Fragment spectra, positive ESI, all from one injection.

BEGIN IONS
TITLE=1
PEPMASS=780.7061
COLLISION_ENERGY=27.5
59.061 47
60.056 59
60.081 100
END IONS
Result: Fragments with one fitting formula: 60.081 C3H10N+, 59.061 C2H7N2+.

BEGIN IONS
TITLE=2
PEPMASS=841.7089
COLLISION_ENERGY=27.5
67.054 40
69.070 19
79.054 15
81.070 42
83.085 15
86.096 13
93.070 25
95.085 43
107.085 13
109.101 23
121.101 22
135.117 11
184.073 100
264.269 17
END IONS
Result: Fragments with one fitting formula: 135.117 C10H15+, 121.101 C9H13+, 109.101 C8H13+, 107.085 C8H11+, 95.085 C7H11+, 93.070 C7H9+, 86.096 C5H12N+, 83.085 C6H11+, 81.070 C6H9+, 79.054 C6H7+, 69.070 C5H9+, 67.054 C5H7+.

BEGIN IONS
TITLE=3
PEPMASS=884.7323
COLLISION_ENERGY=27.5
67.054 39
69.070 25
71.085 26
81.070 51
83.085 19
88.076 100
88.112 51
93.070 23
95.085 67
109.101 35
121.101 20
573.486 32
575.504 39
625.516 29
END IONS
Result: Fragments with one fitting formula: 121.101 C9H13+, 109.101 C8H13+, 95.085 C7H11+, 93.070 C7H9+, 88.112 C5H14N+, 88.076 C4H10NO+, 83.085 C6H11+, 81.070 C6H9+, 71.085 C5H11+, 69.070 C5H9+, 67.054 C5H7+.

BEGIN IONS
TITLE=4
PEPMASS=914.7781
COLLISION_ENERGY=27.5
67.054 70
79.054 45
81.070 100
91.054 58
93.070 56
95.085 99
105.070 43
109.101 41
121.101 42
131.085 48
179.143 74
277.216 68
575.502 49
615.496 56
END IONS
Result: Fragments with one fitting formula: 131.085 C10H11+, 121.101 C9H13+, 109.101 C8H13+, 105.070 C8H9+, 95.085 C7H11+, 93.070 C7H9+, 91.054 C7H7+, 81.070 C6H9+, 79.054 C6H7+, 67.054 C5H7+. Commonly read as 91.054 (benzyl or tropylium), though other structures fit.

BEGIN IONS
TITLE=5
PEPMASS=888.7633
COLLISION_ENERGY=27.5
67.054 41 C5H7+
71.085 32 C5H11+
79.054 31 C6H7+
81.070 63 C6H9+
93.070 38 C7H9+
95.085 62 C7H11+
107.085 35 C8H11+
109.101 35 C8H13+
135.117 40 C10H15+
179.143 92 C12H19O+
277.216 100 C18H29O2+
575.500 35
577.518 54 C37H69O4+
615.496 38 C39H67O5+
END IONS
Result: Ion formula probably C55H102NO7+.

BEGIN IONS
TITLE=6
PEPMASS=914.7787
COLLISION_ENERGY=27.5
67.054 75 C5H7+
69.070 44 C5H9+
79.054 45 C6H7+
81.070 100 C6H9+
83.085 37 C6H11+
91.054 42 C7H7+
93.070 54 C7H9+
95.085 86 C7H11+
109.101 39 C8H13+
121.101 53 C9H13+
135.117 35 C10H15+
179.143 43 C12H19O+
277.215 68 C18H29O2+
615.495 47 C39H67O5+
END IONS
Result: Ion formula probably C57H104NO7+. (p = 0.58).

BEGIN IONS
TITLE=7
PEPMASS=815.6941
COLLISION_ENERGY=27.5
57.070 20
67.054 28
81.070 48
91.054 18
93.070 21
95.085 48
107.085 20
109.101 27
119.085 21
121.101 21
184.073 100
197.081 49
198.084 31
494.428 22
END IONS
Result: Fragments with one fitting formula: 121.101 C9H13+, 119.085 C9H11+, 109.101 C8H13+, 107.085 C8H11+, 95.085 C7H11+, 93.070 C7H9+, 91.054 C7H7+, 81.070 C6H9+, 67.054 C5H7+, 57.070 C4H9+. Commonly read as 91.054 (benzyl or tropylium), though other structures fit.

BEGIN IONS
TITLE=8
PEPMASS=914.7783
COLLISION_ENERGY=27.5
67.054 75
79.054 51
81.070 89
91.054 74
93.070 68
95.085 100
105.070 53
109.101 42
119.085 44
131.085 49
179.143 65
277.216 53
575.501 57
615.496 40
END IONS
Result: Fragments with one fitting formula: 131.085 C10H11+, 119.085 C9H11+, 109.101 C8H13+, 105.070 C8H9+, 95.085 C7H11+, 93.070 C7H9+, 91.054 C7H7+, 81.070 C6H9+, 79.054 C6H7+, 67.054 C5H7+. Commonly read as 91.054 (benzyl or tropylium), though other structures fit.

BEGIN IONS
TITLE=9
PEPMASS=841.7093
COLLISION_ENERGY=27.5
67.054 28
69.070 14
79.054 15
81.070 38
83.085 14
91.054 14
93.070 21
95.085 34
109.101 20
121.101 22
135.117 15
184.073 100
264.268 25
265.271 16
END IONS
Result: Fragments with one fitting formula: 135.117 C10H15+, 121.101 C9H13+, 109.101 C8H13+, 95.085 C7H11+, 93.070 C7H9+, 91.054 C7H7+, 83.085 C6H11+, 81.070 C6H9+, 79.054 C6H7+, 69.070 C5H9+, 67.054 C5H7+.

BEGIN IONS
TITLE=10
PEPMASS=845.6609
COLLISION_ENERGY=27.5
67.054 83 C5H7+
69.070 21 C5H9+
71.085 28 C5H11+
74.096 57
79.054 42 C6H7+
81.070 100 C6H9+
91.054 42 C7H7+
93.070 42 C7H9+
95.085 76 C7H11+
105.070 31 C8H9+
109.101 39 C8H13+
713.888 21
766.266 22
845.654 46 C53H90NaO6+ precursor
END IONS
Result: Ion formula probably C53H90NaO6+. (p = 0.74).

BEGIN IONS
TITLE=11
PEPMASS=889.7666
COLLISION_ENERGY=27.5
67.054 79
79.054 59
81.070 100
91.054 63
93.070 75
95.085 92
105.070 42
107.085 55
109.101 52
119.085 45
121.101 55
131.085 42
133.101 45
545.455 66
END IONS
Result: Ion formula probably C55H102NO7+.

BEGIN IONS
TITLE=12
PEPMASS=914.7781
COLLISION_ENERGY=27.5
67.054 85 C5H7+
79.054 49 C6H7+
81.070 100 C6H9+
91.054 65 C7H7+
93.070 63 C7H9+
95.085 95 C7H11+
109.101 45 C8H13+
121.101 46 C9H13+
131.085 46 C10H11+
135.116 47 C10H15+
179.143 69 C12H19O+
277.216 70 C18H29O2+
575.501 62 C37H67O4+
615.497 55 C39H67O5+
END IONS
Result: Ion formula probably C57H104NO7+. (p = 0.58).

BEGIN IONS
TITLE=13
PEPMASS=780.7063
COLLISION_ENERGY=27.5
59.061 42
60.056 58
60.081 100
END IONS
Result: Fragments with one fitting formula: 60.081 C3H10N+, 59.061 C2H7N2+.

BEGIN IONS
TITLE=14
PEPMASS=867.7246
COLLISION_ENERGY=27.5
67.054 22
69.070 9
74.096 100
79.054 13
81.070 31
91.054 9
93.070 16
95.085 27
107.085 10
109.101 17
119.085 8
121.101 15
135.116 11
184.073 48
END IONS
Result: Fragments with one fitting formula: 135.116 C10H15+, 121.101 C9H13+, 119.085 C9H11+, 109.101 C8H13+, 107.085 C8H11+, 95.085 C7H11+, 93.070 C7H9+, 91.054 C7H7+, 81.070 C6H9+, 79.054 C6H7+, 74.096 C4H12N+, 69.070 C5H9+, 67.054 C5H7+.

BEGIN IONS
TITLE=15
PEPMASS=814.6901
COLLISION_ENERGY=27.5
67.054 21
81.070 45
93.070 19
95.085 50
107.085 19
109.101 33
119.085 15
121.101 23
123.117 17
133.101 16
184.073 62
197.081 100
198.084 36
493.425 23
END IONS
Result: Fragments with one fitting formula: 133.101 C10H13+, 123.117 C9H15+, 121.101 C9H13+, 119.085 C9H11+, 109.101 C8H13+, 107.085 C8H11+, 95.085 C7H11+, 93.070 C7H9+, 81.070 C6H9+, 67.054 C5H7+.

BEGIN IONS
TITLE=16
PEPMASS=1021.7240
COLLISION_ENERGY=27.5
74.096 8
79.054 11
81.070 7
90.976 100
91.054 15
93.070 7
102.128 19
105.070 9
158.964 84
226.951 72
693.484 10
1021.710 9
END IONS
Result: Composition C67H98NaO6+; not identified further. This ion alone may not settle the call. Some main peaks are unassigned, so the spectrum may be mixed.

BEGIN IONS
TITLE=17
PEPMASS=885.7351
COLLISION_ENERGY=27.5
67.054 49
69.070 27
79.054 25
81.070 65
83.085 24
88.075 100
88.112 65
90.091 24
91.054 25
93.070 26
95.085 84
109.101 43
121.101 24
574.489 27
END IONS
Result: Fragments with one fitting formula: 121.101 C9H13+, 109.101 C8H13+, 95.085 C7H11+, 93.070 C7H9+, 91.054 C7H7+, 90.091 C4H12NO+, 88.112 C5H14N+, 88.075 C4H10NO+, 83.085 C6H11+, 81.070 C6H9+, 79.054 C6H7+, 69.070 C5H9+, 67.054 C5H7+. Commonly read as 91.054 (benzyl or tropylium), though other structures fit.

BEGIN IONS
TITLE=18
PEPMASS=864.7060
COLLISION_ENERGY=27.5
67.054 69 C5H7+
79.054 34 C6H7+
81.070 100 C6H9+
91.054 56 C7H7+
93.070 42 C7H9+
95.085 75 C7H11+
105.070 35 C8H9+
109.101 43 C8H13+
119.085 36 C9H11+
121.101 34 C9H13+
123.117 41 C9H15+
133.101 44 C10H13+
313.273 58 C19H37O3+
519.439 39 C33H59O4+
END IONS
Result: Ion formula probably C55H94NO6+.

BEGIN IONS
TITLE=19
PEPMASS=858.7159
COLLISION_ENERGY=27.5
60.056 100
60.081 54 C3H10N+
67.054 38 C5H7+
71.085 32 C5H11+
81.070 61 C6H9+
83.085 34 C6H11+
88.075 65 C4H10NO+
88.112 63 C5H14N+
95.085 99 C7H11+
109.101 49 C8H13+
313.273 70 C19H37O3+
549.490 50 C38H63NO+•
575.502 47 C37H67O4+
599.498 41
END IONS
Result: Ion formula probably C53H96NO7+. This ion alone may not settle the call. (p = 0.74).

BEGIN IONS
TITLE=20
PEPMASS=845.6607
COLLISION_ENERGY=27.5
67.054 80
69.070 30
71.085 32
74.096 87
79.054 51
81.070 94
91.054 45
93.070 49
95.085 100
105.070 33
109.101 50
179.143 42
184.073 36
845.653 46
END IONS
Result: Fragments with one fitting formula: 109.101 C8H13+, 105.070 C8H9+, 95.085 C7H11+, 93.070 C7H9+, 91.054 C7H7+, 81.070 C6H9+, 79.054 C6H7+, 74.096 C4H12N+, 71.085 C5H11+, 69.070 C5H9+, 67.054 C5H7+. Commonly read as 91.054 (benzyl or tropylium), though other structures fit.

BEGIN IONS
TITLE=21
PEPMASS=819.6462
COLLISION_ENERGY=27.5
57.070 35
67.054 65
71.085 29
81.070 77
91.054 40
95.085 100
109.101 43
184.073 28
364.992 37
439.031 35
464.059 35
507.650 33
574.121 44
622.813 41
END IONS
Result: Fragments with one fitting formula: 109.101 C8H13+, 95.085 C7H11+, 91.054 C7H7+, 81.070 C6H9+, 71.085 C5H11+, 67.054 C5H7+, 57.070 C4H9+. Commonly read as 91.054 (benzyl or tropylium), though other structures fit.

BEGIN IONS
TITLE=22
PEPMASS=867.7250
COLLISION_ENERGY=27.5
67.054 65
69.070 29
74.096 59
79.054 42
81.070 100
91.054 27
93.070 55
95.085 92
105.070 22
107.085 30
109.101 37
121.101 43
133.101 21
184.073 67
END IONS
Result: Fragments with one fitting formula: 133.101 C10H13+, 121.101 C9H13+, 109.101 C8H13+, 107.085 C8H11+, 105.070 C8H9+, 95.085 C7H11+, 93.070 C7H9+, 91.054 C7H7+, 81.070 C6H9+, 79.054 C6H7+, 74.096 C4H12N+, 69.070 C5H9+, 67.054 C5H7+. Commonly read as 91.054 (benzyl or tropylium), though other structures fit.

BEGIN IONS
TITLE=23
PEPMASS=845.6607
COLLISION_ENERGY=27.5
67.054 87 C5H7+
74.096 78
79.054 30 C6H7+
81.070 100 C6H9+
91.054 30 C7H7+
93.070 45 C7H9+
95.085 88 C7H11+
109.101 51 C8H13+
121.101 30 C9H13+
235.877 29
266.273 27
336.028 26
641.116 29
845.658 31 C53H90NaO6+ precursor
END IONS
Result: Ion formula probably C53H90NaO6+. (p = 0.74).

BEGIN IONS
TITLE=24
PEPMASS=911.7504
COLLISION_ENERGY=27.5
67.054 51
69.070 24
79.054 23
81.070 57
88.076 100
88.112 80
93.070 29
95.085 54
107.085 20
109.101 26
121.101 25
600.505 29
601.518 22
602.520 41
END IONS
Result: Fragments with one fitting formula: 121.101 C9H13+, 109.101 C8H13+, 107.085 C8H11+, 95.085 C7H11+, 93.070 C7H9+, 88.112 C5H14N+, 88.076 C4H10NO+, 81.070 C6H9+, 79.054 C6H7+, 69.070 C5H9+, 67.054 C5H7+.

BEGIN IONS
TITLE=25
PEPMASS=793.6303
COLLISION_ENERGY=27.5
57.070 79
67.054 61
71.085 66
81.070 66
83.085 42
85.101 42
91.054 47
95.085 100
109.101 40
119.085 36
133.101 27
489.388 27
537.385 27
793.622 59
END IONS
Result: Fragments with one fitting formula: 133.101 C10H13+, 119.085 C9H11+, 109.101 C8H13+, 95.085 C7H11+, 91.054 C7H7+, 85.101 C6H13+, 83.085 C6H11+, 81.070 C6H9+, 71.085 C5H11+, 67.054 C5H7+, 57.070 C4H9+. Commonly read as 91.054 (benzyl or tropylium), though other structures fit.

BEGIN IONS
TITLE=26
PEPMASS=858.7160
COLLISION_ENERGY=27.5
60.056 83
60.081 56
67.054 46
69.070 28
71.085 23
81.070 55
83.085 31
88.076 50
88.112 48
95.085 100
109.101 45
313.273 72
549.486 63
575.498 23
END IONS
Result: Fragments with one fitting formula: 109.101 C8H13+, 95.085 C7H11+, 88.112 C5H14N+, 88.076 C4H10NO+, 83.085 C6H11+, 81.070 C6H9+, 71.085 C5H11+, 69.070 C5H9+, 67.054 C5H7+, 60.081 C3H10N+.

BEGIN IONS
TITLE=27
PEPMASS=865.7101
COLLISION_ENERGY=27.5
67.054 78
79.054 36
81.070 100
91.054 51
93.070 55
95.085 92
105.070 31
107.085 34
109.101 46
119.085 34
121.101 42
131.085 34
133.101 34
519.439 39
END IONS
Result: Ion formula probably C55H94NO6+.

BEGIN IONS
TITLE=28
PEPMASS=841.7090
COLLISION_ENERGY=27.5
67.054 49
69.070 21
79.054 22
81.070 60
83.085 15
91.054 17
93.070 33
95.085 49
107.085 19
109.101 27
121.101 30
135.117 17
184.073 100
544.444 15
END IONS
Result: Fragments with one fitting formula: 135.117 C10H15+, 121.101 C9H13+, 109.101 C8H13+, 107.085 C8H11+, 95.085 C7H11+, 93.070 C7H9+, 91.054 C7H7+, 83.085 C6H11+, 81.070 C6H9+, 79.054 C6H7+, 69.070 C5H9+, 67.054 C5H7+. Commonly read as 91.054 (benzyl or tropylium), though other structures fit.

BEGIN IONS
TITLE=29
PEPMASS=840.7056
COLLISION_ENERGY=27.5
67.054 63 C5H7+
79.054 33 C6H7+
81.070 77 C6H9+
91.054 51 C7H7+
93.070 31 C7H9+
95.085 97 C7H11+
105.070 31 C8H9+
109.101 48 C8H13+
119.085 42 C9H11+
121.101 31 C9H13+
133.101 42 C10H13+
203.179 51 C15H23+
257.211 32 C15H29O3+
519.440 100 C33H59O4+
END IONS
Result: Ion C53H94NO6+, likely [M+NH4]+ of C53H90O6; structure open. Likely class: Glycerolipids. (p = 0.92).
